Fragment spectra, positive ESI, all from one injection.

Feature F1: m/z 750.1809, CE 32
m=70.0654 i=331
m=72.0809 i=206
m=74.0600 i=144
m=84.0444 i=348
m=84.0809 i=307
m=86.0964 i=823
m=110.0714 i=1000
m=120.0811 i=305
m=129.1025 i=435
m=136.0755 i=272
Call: Small ions: 136.0755 C8H10NO+, 129.1025 C6H13N2O+, 120.0811 C8H10N+, 110.0714 C5H8N3+, 86.0964 C5H12N+, 84.0809 C5H10N+, 84.0444 C4H6NO+, 74.0600 C3H8NO+, 72.0809 C4H10N+, 70.0654 C4H8N+. Possible markers: 136.0755 (tyrosine immonium), 120.0811 (phenylalanine immonium), 110.0714 (histidine immonium). The spectrum may be mixed. Retention 482 s.

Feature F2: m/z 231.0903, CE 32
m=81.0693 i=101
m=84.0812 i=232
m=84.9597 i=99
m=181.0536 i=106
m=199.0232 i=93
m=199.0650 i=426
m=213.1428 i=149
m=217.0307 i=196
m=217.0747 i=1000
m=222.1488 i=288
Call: Losses from the precursor: CH4O to 199.0650. Small ions: 84.0812 C5H10N+, 81.0693 C6H9+. Possible markers: 84.0812 (lysine or pipecolate immonium). The spectrum may be mixed. Retention 483 s.

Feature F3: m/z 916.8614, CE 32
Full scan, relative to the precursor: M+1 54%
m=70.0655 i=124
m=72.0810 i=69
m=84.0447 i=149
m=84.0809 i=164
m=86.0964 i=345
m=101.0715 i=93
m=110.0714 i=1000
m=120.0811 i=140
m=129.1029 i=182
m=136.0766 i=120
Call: Small ions: 129.1029 C6H13N2O+, 120.0811 C8H10N+, 110.0714 C5H8N3+, 101.0715 C4H9N2O+, 86.0964 C5H12N+, 84.0809 C5H10N+, 84.0447 C4H6NO+, 72.0810 C4H10N+, 70.0655 C4H8N+. Possible markers: 110.0714 (histidine immonium), 86.0964 (leucine or isoleucine immonium), 84.0809 (lysine or pipecolate immonium). Retention 483 s.

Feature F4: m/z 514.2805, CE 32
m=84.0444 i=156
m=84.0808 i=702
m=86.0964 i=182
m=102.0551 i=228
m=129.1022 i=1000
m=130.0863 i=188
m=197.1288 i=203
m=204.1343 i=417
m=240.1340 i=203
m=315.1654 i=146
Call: Ion formula probably C29H40NO7+. A better scan would help confirm this. The spectrum may be mixed. Retention 486 s.

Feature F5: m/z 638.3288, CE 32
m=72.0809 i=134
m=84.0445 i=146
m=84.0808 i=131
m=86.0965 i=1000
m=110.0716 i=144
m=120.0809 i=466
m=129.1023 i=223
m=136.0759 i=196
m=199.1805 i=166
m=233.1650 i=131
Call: Small ions: 136.0759 C8H10NO+, 129.1023 C6H13N2O+, 120.0809 C8H10N+, 110.0716 C5H8N3+, 86.0965 C5H12N+, 84.0808 C5H10N+, 84.0445 C4H6NO+, 72.0809 C4H10N+. Possible markers: 136.0759 (tyrosine immonium), 120.0809 (phenylalanine immonium), 86.0965 (leucine or isoleucine immonium). Tentative formulas, best first: C31H48N3O11+, score 0.21. The spectrum may be mixed. Retention 488 s.

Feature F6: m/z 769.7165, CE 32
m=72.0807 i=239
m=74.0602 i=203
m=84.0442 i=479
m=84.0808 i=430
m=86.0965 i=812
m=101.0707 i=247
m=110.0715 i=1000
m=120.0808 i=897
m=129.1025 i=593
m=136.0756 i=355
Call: Small ions: 136.0756 C8H10NO+, 129.1025 C6H13N2O+, 120.0808 C8H10N+, 110.0715 C5H8N3+, 101.0707 C4H9N2O+, 86.0965 C5H12N+, 84.0808 C5H10N+, 84.0442 C4H6NO+, 74.0602 C3H8NO+, 72.0807 C4H10N+. Possible markers: 136.0756 (tyrosine immonium), 120.0808 (phenylalanine immonium), 110.0715 (histidine immonium). The spectrum may be mixed. Retention 491 s.

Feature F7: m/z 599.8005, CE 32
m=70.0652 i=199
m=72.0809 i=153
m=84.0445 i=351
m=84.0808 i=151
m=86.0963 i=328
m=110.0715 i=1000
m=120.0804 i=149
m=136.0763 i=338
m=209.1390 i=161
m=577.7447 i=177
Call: Small ions: 136.0763 C8H10NO+, 120.0804 C8H10N+, 110.0715 C5H8N3+, 86.0963 C5H12N+, 84.0808 C5H10N+, 84.0445 C4H6NO+, 72.0809 C4H10N+, 70.0652 C4H8N+. Possible markers: 136.0763 (tyrosine immonium), 110.0715 (histidine immonium), 86.0963 (leucine or isoleucine immonium). The spectrum may be mixed. Retention 493 s.

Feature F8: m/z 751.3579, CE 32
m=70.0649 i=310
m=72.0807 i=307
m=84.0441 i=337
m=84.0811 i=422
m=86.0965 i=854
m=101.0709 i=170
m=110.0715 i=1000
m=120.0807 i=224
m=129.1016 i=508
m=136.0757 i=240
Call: Small ions: 136.0757 C8H10NO+, 120.0807 C8H10N+, 110.0715 C5H8N3+, 101.0709 C4H9N2O+, 86.0965 C5H12N+, 84.0811 C5H10N+, 84.0441 C4H6NO+, 72.0807 C4H10N+, 70.0649 C4H8N+. Possible markers: 136.0757 (tyrosine immonium), 120.0807 (phenylalanine immonium), 110.0715 (histidine immonium). The spectrum may be mixed. Retention 493 s.

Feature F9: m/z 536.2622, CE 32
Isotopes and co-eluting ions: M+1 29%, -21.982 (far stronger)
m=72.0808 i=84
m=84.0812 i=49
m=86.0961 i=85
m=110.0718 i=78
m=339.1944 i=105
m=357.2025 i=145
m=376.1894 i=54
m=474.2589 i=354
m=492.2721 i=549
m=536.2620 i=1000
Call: Ion C29H39NNaO7+, likely [M+Na]+ of C29H39NO7; structure open. Retention 495 s.
Assigned peaks: 72.0808 C4H10N+; 84.0812 C5H10N+; 86.0961 C5H12N+; 376.1894 C22H27NNaO3+; 492.2721 C28H39NNaO5+ (CO2 lost); 536.2620 precursor

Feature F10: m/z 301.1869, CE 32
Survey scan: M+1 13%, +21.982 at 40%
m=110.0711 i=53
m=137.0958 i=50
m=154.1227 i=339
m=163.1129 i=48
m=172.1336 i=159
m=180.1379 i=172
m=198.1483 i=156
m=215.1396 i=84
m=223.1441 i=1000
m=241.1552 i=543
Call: Tentative formulas, best first: C13H25N4O4+, score 0.63. The first would be C13H24N4O4 as [M+H]+. Assuming C13H25N4O4+: fragment formulas: 241.1552 C12H21N2O3+, 223.1441 C12H19N2O2+, 215.1396 C10H19N2O3+, 198.1483 C11H20NO2+, 180.1379 C11H18NO+, 172.1336 C9H18NO2+, 154.1227 C9H16NO+, 137.0958 C9H13O+, 110.0711 C5H8N3+. Retention 497 s.

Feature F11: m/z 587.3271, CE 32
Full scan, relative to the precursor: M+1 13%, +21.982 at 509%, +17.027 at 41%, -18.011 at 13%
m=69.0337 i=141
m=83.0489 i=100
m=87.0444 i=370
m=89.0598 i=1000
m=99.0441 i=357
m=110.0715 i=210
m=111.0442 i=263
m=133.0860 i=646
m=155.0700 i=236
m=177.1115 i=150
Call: Ion C26H51O14+, likely [M+H]+ of C26H50O14; structure open. Retention 498 s.
Assigned peaks: 69.0337 C4H5O+; 83.0489 C5H7O+; 87.0444 C4H7O2+; 89.0598 C4H9O2+; 99.0441 C5H7O2+; 111.0442 C6H7O2+; 133.0860 C6H13O3+; 155.0700 C8H11O3+; 177.1115 C8H17O4+
Ranked candidates for C26H50O14 [M+H]+: OCCOCCOCCOCCOCCOC1COC2C(OCCOCCOCCOCCOCCO)COC12 (in silico): 9%; O=C(CCCCC(=O)OCCOCCOCCOCCOCCO)OCCOCCOCCOCCOCCO (in silico): 4%; none of these: 87%

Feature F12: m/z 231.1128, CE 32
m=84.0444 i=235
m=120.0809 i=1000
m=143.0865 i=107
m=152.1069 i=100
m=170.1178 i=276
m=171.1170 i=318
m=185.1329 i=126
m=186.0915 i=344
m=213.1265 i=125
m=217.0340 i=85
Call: Ion formula probably C13H15N2O2+. A better scan would help confirm this. The spectrum may be mixed. Retention 501 s.
Assigned peaks: 84.0444 C4H6NO+; 120.0809 C8H10N+; 143.0865 C11H11+ (C2H4N2O2 lost); 186.0915 C12H12NO+ (CH3NO lost)

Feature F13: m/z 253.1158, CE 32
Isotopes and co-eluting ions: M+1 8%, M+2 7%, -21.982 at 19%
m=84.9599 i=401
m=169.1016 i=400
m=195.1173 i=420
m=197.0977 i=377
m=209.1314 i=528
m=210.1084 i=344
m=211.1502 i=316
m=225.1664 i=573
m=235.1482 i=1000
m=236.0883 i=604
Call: Losses from the precursor: NH3 to 236.0883. Retention 502 s.

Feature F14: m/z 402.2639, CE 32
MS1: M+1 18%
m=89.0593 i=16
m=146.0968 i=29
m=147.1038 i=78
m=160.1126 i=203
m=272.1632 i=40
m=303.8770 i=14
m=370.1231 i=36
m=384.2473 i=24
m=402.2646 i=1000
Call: Ion formula probably C24H36NO4+. Another ion of the same compound would help confirm this. Retention 503 s.
Assigned peaks: 146.0968 C10H12N+; 147.1038 C10H13N+•; 160.1126 C11H14N+; 402.2646 precursor

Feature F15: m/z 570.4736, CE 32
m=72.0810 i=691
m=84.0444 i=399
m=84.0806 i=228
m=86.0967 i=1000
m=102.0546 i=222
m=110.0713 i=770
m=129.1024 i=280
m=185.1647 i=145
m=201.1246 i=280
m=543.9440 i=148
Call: Small ions: 129.1024 C6H13N2O+, 110.0713 C5H8N3+, 102.0546 C4H8NO2+, 86.0967 C5H12N+, 84.0806 C5H10N+, 84.0444 C4H6NO+, 72.0810 C4H10N+. Possible markers: 110.0713 (histidine immonium), 86.0967 (leucine or isoleucine immonium), 84.0806 (lysine or pipecolate immonium). The spectrum may be mixed. Retention 508 s.

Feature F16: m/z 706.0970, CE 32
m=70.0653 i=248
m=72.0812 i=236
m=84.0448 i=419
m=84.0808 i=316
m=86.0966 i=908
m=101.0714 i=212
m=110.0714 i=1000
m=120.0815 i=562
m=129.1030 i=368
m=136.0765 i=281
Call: Small ions: 120.0815 C8H10N+, 110.0714 C5H8N3+, 101.0714 C4H9N2O+, 86.0966 C5H12N+, 84.0808 C5H10N+, 84.0448 C4H6NO+, 72.0812 C4H10N+, 70.0653 C4H8N+. Possible markers: 120.0815 (phenylalanine immonium), 110.0714 (histidine immonium), 86.0966 (leucine or isoleucine immonium). The spectrum may be mixed. Retention 509 s.

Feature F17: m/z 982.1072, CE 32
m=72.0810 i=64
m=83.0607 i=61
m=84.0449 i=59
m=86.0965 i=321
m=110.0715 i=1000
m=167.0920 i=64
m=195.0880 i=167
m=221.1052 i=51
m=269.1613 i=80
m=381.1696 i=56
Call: Small ions: 110.0715 C5H8N3+, 86.0965 C5H12N+, 84.0449 C4H6NO+, 83.0607 C4H7N2+, 72.0810 C4H10N+. Possible markers: 110.0715 (histidine immonium), 86.0965 (leucine or isoleucine immonium). The spectrum may be mixed. Retention 509 s.

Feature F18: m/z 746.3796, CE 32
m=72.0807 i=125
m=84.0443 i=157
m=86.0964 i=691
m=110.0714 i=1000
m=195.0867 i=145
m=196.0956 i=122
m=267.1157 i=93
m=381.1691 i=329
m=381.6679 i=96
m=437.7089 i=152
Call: Small ions: 110.0714 C5H8N3+, 86.0964 C5H12N+, 84.0443 C4H6NO+, 72.0807 C4H10N+. Possible markers: 110.0714 (histidine immonium), 86.0964 (leucine or isoleucine immonium), 84.0443 (glutamate or glutamine fragment). The spectrum may be mixed. Retention 509 s.

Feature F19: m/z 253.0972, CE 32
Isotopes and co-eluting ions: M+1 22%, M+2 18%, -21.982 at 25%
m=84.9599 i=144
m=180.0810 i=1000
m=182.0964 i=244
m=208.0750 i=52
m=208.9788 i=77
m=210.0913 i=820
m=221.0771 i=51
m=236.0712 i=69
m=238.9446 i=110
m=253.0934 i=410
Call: Tentatively Oxcarbazepine, NC(=O)N1c2ccccc2CC(=O)c2ccccc21 (C15H12N2O2, [M+H]+). Retention 510 s.
Assigned peaks: 180.0810 C13H10N+ (C2H3NO2 lost); 182.0964 C13H12N+ (C2HNO2 lost); 208.0750 C14H10NO+ (CH3NO lost); 210.0913 C14H12NO+ (HNCO lost); 236.0712 C15H10NO2+ (NH3 lost)
Ranked candidates for C15H12N2O2 [M+H]+: Oxcarbazepine, NC(=O)N1c2ccccc2CC(=O)c2ccccc21: 60%; Carbamazepine-10,11-epoxide, NC(=O)N1c2ccccc2C2OC2c2ccccc21: 19%; none of these: 21%

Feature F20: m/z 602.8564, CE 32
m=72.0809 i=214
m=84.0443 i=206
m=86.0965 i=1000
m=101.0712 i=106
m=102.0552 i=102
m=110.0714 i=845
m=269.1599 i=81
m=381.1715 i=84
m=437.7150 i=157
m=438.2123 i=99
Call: Small ions: 110.0714 C5H8N3+, 102.0552 C4H8NO2+, 101.0712 C4H9N2O+, 86.0965 C5H12N+, 84.0443 C4H6NO+, 72.0809 C4H10N+. Possible markers: 110.0714 (histidine immonium), 86.0965 (leucine or isoleucine immonium), 84.0443 (glutamate or glutamine fragment). The spectrum may be mixed. Retention 510 s.

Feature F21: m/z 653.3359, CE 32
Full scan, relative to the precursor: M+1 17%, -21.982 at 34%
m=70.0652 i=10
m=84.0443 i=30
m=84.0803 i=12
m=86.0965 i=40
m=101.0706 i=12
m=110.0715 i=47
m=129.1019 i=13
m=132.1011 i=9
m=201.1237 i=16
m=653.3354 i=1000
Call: Small ions: 110.0715 C5H8N3+, 101.0706 C4H9N2O+, 86.0965 C5H12N+, 84.0803 C5H10N+, 84.0443 C4H6NO+, 70.0652 C4H8N+. Possible markers: 110.0715 (histidine immonium), 86.0965 (leucine or isoleucine immonium), 84.0803 (lysine or pipecolate immonium). Retention 513 s.

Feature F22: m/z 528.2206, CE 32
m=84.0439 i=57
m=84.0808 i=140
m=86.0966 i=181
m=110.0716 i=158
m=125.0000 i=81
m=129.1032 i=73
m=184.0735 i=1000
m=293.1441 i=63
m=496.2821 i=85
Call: Small ions: 110.0716 C5H8N3+, 86.0966 C5H12N+, 84.0808 C5H10N+, 84.0439 C4H6NO+. Possible markers: 110.0716 (histidine immonium). Retention 514 s.

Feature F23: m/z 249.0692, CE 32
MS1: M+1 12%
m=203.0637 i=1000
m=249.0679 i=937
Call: Losses from the precursor: CH2O2 to 203.0637. Tentative formulas, best first: C12H13N2O2S+, score 0.91. The first would be C12H12N2O2S as [M+H]+. Retention 514 s.

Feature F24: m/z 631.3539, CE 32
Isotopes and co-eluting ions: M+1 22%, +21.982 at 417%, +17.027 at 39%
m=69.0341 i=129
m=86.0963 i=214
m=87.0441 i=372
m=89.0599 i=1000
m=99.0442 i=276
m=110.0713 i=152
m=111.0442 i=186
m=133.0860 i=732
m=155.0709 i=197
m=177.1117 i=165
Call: Small ions: 155.0709 C8H11O3+, 133.0860 C6H13O3+, 111.0442 C6H7O2+, 110.0713 C5H8N3+, 99.0442 C5H7O2+, 89.0599 C4H9O2+, 87.0441 C4H7O2+, 86.0963 C5H12N+, 69.0341 C4H5O+. Possible markers: 133.0860 (polyethylene glycol unit), 110.0713 (histidine immonium), 89.0599 (polyethylene glycol unit). Retention 515 s.

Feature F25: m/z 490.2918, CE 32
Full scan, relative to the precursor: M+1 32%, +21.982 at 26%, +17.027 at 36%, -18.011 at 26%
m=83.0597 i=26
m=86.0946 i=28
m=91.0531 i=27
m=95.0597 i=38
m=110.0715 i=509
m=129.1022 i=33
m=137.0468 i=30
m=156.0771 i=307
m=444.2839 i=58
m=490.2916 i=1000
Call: Ion C26H40N3O6+, likely [M+H]+ of C26H39N3O6; structure open. Retention 517 s.
Assigned peaks: 83.0597 C4H7N2+; 95.0597 C5H7N2+; 110.0715 C5H8N3+; 129.1022 C6H13N2O+; 156.0771 C6H10N3O2+; 490.2916 precursor
Ranked candidates for C26H39N3O6 [M+H]+: O=C(CCCCCCC1C(=O)C=CC1C=CC(O)CCCCCO)NC(Cc1cnc[nH]1)C(=O)O (in silico): 13%; CCCCCC(O)C=CC1C(=O)CC(=O)C1CCCCCCC(=O)NC(Cc1cnc[nH]1)C(=O)O (in silico): 5%; CCCCCC(O)C=CC1C2CC(OO2)C1CC=CCCCC(=O)NC(Cc1cnc[nH]1)C(=O)O (in silico): 3%; none of these: 79%

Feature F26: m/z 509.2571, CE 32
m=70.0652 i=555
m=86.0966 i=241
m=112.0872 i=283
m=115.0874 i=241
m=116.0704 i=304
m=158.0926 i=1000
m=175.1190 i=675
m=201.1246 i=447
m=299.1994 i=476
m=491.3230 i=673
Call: Small ions: 158.0926 C6H12N3O2+, 116.0704 C5H10NO2+, 112.0872 C5H10N3+, 86.0966 C5H12N+, 70.0652 C4H8N+. Possible markers: 86.0966 (leucine or isoleucine immonium), 70.0652 (proline immonium). The spectrum may be mixed. Retention 517 s.

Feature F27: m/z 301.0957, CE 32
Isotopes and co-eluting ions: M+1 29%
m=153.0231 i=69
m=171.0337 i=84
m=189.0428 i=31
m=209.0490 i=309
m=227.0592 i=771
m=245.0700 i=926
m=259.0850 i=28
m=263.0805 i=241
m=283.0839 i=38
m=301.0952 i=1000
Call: Likely metal adduct ion. Retention 523 s.

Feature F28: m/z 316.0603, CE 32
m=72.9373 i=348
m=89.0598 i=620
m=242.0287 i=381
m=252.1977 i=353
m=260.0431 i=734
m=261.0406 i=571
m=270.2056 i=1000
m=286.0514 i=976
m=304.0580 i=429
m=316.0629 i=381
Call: Reads as iron adduct ion (FeC13H19NO3Na+). The spectrum may be mixed. Retention 524 s.

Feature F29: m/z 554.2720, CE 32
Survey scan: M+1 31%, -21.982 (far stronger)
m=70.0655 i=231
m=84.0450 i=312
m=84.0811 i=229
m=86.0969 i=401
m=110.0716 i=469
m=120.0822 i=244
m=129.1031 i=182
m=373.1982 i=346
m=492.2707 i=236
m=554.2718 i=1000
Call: Ion formula probably C29H41NNaO8+. Another ion of the same compound would help confirm this. Retention 525 s.
Assigned peaks: 70.0655 C4H8N+; 84.0450 C4H6NO+; 84.0811 C5H10N+; 86.0969 C5H12N+; 373.1982 C20H30NaO5+; 492.2707 C28H39NNaO5+ (CH2O3 lost); 554.2718 precursor

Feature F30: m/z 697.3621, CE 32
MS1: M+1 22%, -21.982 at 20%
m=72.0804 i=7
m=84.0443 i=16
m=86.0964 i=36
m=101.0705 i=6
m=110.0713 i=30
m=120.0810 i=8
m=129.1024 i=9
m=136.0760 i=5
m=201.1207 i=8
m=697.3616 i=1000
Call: Small ions: 136.0760 C8H10NO+, 129.1024 C6H13N2O+, 120.0810 C8H10N+, 110.0713 C5H8N3+, 101.0705 C4H9N2O+, 86.0964 C5H12N+, 84.0443 C4H6NO+, 72.0804 C4H10N+. Possible markers: 120.0810 (phenylalanine immonium), 110.0713 (histidine immonium), 86.0964 (leucine or isoleucine immonium). Retention 529 s.

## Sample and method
MS platform: Thermo Q Exactive HF-X Orbitrap
Preparation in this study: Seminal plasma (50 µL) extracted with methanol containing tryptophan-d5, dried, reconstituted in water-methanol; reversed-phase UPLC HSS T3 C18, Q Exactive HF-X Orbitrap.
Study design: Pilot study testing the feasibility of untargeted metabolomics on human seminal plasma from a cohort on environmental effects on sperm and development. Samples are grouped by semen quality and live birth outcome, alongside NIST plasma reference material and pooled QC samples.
Run type: pooled QC
Run details: chromatography: Reversed phase; Acquity UPLC HSS T3 C18 (100 x 2.1mm, 1.8um); material: Seminal plasma
Data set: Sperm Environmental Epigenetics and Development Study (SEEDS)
